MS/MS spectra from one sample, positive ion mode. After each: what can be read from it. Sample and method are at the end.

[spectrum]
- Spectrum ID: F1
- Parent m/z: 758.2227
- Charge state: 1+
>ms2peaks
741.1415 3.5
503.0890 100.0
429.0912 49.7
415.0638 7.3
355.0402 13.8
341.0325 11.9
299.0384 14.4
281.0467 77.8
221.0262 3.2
Reads as siloxane background ion. A better scan would help confirm this. Estimated probability 0.93. RT 1365 s.

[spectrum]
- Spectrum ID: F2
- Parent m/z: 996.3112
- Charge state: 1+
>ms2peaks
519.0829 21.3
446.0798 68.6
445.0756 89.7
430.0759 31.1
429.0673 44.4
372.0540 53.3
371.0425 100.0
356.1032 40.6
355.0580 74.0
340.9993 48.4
Reads as siloxane background ion. A better scan would help confirm this. Estimated probability 0.93. RT 1377 s.

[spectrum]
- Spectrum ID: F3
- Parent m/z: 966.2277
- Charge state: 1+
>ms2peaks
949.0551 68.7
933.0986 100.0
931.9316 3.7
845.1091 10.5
Reads as siloxane background ion. A better scan would help confirm this. Estimated probability 0.93. RT 1394 s.

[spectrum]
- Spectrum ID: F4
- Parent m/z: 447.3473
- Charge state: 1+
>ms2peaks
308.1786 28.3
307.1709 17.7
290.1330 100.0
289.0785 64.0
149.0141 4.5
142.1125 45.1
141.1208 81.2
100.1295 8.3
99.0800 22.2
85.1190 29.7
Tentative composition C28H47O4+. Some main peaks are unassigned, so the spectrum may be mixed. RT 1400 s.

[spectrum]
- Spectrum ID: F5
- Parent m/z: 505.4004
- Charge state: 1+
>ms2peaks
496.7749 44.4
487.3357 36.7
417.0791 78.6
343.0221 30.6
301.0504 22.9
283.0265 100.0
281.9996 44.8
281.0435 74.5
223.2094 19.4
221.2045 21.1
Tentative composition C30H53N2O4+. A better scan would help confirm this. Some main peaks are unassigned, so the spectrum may be mixed. RT 1404 s.

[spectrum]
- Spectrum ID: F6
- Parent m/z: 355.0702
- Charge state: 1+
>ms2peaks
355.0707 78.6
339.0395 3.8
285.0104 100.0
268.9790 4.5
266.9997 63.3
Reads as siloxane background ion. Estimated probability 0.95. RT 1408 s.

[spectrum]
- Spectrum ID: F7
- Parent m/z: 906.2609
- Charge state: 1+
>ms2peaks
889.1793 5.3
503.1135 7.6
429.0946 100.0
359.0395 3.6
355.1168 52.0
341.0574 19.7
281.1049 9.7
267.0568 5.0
Reads as siloxane background ion. A better scan would help confirm this. Estimated probability 0.93. RT 1441 s.

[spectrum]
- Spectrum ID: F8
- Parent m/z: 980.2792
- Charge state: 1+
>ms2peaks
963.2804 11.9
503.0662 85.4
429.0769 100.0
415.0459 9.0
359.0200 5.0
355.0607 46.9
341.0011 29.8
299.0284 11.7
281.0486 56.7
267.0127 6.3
Reads as siloxane background ion. A better scan would help confirm this. Estimated probability 0.93. RT 1481 s.

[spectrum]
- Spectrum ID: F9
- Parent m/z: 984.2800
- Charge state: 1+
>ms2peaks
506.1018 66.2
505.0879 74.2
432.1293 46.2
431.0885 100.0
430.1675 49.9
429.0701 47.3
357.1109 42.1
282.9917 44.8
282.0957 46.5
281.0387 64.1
Reads as siloxane background ion. A better scan would help confirm this. Estimated probability 0.93. RT 1483 s.

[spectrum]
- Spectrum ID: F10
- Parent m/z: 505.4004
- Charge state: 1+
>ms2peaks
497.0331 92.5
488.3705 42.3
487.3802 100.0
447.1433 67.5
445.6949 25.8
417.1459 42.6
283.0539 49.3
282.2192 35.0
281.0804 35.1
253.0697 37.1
Tentative composition C30H53N2O4+. A better scan would help confirm this. RT 1493 s.

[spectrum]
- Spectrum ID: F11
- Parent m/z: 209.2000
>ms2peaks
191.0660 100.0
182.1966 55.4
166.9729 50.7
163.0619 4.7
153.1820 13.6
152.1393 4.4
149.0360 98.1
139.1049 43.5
Tentative composition C13H25N2+. A better scan would help confirm this. Some main peaks are unassigned, so the spectrum may be mixed. RT 1496 s.

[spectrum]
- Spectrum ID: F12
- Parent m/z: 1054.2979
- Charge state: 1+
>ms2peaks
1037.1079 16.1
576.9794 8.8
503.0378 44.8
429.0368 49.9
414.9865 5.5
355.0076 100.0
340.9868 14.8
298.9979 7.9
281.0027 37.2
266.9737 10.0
Reads as siloxane background ion. A better scan would help confirm this. Estimated probability 0.93. RT 1498 s.

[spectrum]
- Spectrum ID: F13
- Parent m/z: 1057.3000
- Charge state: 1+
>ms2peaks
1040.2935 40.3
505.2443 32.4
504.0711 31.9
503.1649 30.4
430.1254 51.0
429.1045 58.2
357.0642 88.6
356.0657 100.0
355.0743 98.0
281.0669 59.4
Reads as siloxane background ion. A better scan would help confirm this. Estimated probability 0.93. RT 1507 s.

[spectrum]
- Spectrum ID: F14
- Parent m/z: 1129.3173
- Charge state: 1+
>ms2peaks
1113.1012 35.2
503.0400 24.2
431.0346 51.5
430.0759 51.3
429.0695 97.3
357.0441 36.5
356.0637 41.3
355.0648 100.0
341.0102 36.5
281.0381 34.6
Reads as siloxane background ion. A better scan would help confirm this. Estimated probability 0.93. RT 1523 s.

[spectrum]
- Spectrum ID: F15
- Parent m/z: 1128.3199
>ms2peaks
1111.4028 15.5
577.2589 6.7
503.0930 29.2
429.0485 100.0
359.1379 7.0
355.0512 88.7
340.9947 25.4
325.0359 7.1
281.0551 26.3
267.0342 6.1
Reads as siloxane background ion. A better scan would help confirm this. Estimated probability 0.93. RT 1532 s.

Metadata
Instrument: LTQ Velos ETD
Sample: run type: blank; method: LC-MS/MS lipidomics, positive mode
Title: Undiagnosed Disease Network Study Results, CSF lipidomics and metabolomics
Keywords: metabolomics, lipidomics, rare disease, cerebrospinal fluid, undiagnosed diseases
